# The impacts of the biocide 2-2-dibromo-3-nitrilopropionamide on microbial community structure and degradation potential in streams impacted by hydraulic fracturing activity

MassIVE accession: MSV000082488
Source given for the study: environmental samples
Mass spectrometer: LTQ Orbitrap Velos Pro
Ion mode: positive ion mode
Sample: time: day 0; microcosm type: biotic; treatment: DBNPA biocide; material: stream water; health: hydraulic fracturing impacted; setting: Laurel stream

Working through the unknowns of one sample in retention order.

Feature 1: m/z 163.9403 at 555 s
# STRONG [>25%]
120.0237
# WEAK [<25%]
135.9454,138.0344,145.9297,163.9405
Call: Likely inorganic or metal-containing ion. Confidence 0.80.

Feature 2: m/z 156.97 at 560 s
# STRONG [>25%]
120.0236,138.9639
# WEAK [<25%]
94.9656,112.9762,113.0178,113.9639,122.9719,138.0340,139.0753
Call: Likely inorganic or metal-containing ion. This scan alone may not settle the call. Confidence 0.78.

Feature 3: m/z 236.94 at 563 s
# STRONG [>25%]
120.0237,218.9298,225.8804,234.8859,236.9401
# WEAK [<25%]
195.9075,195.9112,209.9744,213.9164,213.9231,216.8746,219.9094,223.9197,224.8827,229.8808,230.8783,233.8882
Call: Likely inorganic or metal-containing ion. Confidence 0.80.

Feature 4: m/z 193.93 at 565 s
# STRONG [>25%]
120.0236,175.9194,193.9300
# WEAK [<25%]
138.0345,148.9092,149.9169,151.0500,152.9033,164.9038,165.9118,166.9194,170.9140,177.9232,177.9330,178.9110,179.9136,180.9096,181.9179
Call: Reads as iron adduct ion (FeC3H5NO3Cl+). Confidence 0.92.

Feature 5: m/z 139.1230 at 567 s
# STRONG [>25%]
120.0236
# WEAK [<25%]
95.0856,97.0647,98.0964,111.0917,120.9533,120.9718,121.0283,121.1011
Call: Small ions: 111.0917 C6H11N2+, 98.0964 C6H12N+.

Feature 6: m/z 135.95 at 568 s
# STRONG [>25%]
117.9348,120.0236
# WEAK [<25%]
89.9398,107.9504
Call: Likely inorganic or metal-containing ion. Confidence 0.80.

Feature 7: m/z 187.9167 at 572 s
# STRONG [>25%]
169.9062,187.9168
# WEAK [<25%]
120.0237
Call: Likely inorganic or metal-containing ion. Confidence 0.80.

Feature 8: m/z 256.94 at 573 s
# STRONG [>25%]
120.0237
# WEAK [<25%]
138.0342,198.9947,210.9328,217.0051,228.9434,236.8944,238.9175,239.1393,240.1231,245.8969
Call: Likely inorganic or metal-containing ion. This scan alone may not settle the call. Confidence 0.77.

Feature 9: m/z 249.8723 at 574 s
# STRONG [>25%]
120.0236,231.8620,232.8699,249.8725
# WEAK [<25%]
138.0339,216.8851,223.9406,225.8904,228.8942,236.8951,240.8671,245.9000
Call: Likely inorganic or metal-containing ion. Confidence 0.80.

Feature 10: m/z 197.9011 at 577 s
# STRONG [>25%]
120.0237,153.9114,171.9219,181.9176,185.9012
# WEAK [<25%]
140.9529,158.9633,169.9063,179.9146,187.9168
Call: Likely inorganic or metal-containing ion. Confidence 0.80.

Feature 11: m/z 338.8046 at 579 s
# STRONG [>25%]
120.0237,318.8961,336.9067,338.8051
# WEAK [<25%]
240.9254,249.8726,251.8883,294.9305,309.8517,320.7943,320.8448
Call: Likely inorganic or metal-containing ion. Confidence 0.80.

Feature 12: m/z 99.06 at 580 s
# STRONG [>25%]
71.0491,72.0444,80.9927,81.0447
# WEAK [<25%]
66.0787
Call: Not annotated.

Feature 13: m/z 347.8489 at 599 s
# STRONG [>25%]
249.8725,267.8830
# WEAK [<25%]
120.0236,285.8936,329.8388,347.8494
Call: Likely inorganic or metal-containing ion. Confidence 0.80.

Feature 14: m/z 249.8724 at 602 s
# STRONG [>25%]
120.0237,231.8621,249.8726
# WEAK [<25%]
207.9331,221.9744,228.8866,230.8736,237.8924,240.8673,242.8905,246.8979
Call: Likely inorganic or metal-containing ion. Confidence 0.80.

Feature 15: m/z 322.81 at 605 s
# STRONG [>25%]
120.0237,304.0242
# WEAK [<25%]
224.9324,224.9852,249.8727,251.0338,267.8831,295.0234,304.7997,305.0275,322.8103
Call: Likely inorganic or metal-containing ion. This scan alone may not settle the call. Confidence 0.77.

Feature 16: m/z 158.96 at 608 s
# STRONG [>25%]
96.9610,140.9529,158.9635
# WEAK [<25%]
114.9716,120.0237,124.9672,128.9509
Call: Likely inorganic or metal-containing ion. Confidence 0.80.

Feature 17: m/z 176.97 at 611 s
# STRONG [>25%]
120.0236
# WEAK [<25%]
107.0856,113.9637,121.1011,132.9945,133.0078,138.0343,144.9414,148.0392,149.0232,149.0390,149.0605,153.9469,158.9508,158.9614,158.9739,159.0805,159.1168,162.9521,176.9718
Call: Unknown.

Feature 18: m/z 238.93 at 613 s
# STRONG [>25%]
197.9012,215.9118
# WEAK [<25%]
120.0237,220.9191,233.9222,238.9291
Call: Likely inorganic or metal-containing ion. Confidence 0.80.

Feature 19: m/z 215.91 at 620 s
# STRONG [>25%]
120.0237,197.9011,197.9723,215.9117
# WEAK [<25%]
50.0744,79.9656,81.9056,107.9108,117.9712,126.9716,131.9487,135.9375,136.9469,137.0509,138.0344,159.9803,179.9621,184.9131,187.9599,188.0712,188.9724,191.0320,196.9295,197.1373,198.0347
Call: Likely inorganic or metal-containing ion. This scan alone may not settle the call. Confidence 0.78.
